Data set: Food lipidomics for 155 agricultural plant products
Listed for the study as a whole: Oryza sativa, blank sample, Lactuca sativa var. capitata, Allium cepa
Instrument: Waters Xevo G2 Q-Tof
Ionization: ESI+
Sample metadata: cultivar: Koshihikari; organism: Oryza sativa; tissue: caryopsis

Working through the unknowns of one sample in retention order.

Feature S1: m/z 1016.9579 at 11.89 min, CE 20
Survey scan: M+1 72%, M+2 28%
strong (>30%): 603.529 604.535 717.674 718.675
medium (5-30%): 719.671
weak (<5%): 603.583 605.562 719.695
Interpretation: Ion formula C65H126NO6+; adduct and structure open. Class: Glycerolipids. A better scan would help confirm this.
Fragment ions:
- 718.675 = C46H88NO4+
- 717.674 = C47H89O4+

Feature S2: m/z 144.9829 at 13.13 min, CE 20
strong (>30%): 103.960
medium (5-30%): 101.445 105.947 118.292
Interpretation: Best ion formula, uncertain: C5H2N2NaS+. A better scan would help confirm this. Much of the strong signal is not assigned to this ion.

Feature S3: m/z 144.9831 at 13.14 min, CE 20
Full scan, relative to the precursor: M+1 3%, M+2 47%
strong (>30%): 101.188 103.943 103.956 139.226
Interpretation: Best ion formula, uncertain: C5H2N2NaS+. A better scan would help confirm this. Much of the strong signal is not assigned to this ion.

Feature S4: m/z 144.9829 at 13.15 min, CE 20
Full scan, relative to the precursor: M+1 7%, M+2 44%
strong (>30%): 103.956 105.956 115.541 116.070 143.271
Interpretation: Best ion formula, uncertain: C5H2N2NaS+. Much of the strong signal is not assigned to this ion.

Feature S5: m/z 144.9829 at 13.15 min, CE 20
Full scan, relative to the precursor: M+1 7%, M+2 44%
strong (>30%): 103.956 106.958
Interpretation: Best ion formula, uncertain: C5H2N2NaS+. A better scan would help confirm this. Much of the strong signal is not assigned to this ion.

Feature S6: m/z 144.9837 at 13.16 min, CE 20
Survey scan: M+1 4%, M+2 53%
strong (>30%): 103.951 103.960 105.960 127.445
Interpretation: Reads as inorganic or metal-containing ion.

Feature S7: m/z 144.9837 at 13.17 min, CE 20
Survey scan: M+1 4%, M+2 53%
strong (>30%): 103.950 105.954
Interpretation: Best ion formula, uncertain: C5H2N2NaS+. A better scan would help confirm this. Much of the strong signal is not assigned to this ion.

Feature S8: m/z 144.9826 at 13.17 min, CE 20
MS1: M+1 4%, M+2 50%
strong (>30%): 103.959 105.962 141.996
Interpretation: Best ion formula, uncertain: C5H2N2NaS+. A better scan would help confirm this.

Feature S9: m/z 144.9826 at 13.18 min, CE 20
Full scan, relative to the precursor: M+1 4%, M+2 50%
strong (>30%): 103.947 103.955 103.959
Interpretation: Best ion formula, uncertain: C5H2N2NaS+. A better scan would help confirm this. Much of the strong signal is not assigned to this ion.

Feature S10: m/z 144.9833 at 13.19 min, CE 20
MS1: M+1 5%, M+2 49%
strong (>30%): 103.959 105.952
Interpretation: Best ion formula, uncertain: C5H2N2NaS+. A better scan would help confirm this. Much of the strong signal is not assigned to this ion.

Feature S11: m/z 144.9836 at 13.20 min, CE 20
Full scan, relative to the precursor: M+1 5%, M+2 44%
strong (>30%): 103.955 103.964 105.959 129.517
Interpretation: Best ion formula, uncertain: C5H2N2NaS+. A better scan would help confirm this. Much of the strong signal is not assigned to this ion.

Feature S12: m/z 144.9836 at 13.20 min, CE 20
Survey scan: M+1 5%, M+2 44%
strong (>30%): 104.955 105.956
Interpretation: Best ion formula, uncertain: C5H2N2NaS+. A better scan would help confirm this. Much of the strong signal is not assigned to this ion.

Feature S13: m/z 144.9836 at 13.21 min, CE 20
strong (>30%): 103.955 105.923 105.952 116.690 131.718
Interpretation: Reads as inorganic or metal-containing ion.

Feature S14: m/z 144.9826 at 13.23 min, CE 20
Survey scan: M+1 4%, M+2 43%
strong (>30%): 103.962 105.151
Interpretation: Best ion formula, uncertain: C5H2N2NaS+. A better scan would help confirm this. Much of the strong signal is not assigned to this ion.

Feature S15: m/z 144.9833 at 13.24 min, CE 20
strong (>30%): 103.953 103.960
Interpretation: Best ion formula, uncertain: C5H2N2NaS+. A better scan would help confirm this. Much of the strong signal is not assigned to this ion.

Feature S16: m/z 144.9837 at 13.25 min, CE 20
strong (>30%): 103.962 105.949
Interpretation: Best ion formula, uncertain: C5H2N2NaS+. A better scan would help confirm this. Much of the strong signal is not assigned to this ion.

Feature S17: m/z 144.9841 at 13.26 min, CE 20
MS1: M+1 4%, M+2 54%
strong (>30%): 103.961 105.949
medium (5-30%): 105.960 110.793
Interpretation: Reads as inorganic or metal-containing ion.

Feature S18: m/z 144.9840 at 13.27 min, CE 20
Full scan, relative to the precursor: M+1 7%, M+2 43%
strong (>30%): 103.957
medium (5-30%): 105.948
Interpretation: Reads as inorganic or metal-containing ion. A better scan would help confirm this.

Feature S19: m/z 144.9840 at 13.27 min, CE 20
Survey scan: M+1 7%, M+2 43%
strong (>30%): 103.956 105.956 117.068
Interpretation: Reads as inorganic or metal-containing ion.

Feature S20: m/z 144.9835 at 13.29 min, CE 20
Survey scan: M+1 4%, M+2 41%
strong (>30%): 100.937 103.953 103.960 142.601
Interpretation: Best ion formula, uncertain: C5H2N2NaS+. A better scan would help confirm this. Much of the strong signal is not assigned to this ion.

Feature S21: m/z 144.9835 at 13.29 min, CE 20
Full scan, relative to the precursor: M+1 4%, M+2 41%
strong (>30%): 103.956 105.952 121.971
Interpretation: Best ion formula, uncertain: C5H2N2NaS+. A better scan would help confirm this. Much of the strong signal is not assigned to this ion.

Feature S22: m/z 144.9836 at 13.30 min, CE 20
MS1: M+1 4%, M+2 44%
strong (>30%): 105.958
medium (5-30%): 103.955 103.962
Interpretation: Best ion formula, uncertain: C5H2N2NaS+. A better scan would help confirm this. Much of the strong signal is not assigned to this ion.
